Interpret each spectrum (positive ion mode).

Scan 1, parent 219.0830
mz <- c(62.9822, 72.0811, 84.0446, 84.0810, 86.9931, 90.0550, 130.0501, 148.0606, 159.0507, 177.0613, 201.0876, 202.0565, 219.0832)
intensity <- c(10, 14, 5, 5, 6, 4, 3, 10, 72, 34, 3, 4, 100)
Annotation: Unassigned. Observed at 0.6 min.

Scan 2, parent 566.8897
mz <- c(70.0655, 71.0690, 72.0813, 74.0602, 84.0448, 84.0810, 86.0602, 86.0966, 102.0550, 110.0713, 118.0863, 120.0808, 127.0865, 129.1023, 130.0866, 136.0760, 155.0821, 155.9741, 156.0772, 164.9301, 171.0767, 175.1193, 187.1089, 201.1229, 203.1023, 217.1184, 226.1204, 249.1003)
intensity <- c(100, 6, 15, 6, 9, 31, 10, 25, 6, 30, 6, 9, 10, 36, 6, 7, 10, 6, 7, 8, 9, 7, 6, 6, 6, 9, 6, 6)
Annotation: Likely inorganic or metal-containing ion. This scan alone may not settle the call. Observed at 0.6 min.

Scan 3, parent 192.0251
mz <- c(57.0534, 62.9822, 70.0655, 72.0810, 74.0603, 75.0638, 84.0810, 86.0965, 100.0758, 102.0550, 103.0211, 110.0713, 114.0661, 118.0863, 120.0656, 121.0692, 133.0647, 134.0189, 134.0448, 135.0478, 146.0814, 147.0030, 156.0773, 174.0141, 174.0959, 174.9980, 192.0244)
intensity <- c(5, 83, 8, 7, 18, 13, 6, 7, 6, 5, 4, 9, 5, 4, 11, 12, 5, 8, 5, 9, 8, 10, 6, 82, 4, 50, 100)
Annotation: Mass differences fit NH3 to 174.9980, H2O to 174.0141, CH3NO to 147.0030, C5H7NO3 to 62.9822. Observed at 0.6 min.

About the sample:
MS platform: Q Exactive
Preparation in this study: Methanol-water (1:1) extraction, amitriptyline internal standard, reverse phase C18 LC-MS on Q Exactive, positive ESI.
Setting: anaerobic
Treatment: reference chemical mix
Extract: methanol-water (1:1)
Method: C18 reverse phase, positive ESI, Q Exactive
Medium: diluted BHI
Time: 0 h
Run type: medium control
Title: Bacteroides thetaiotaomicron
Tags: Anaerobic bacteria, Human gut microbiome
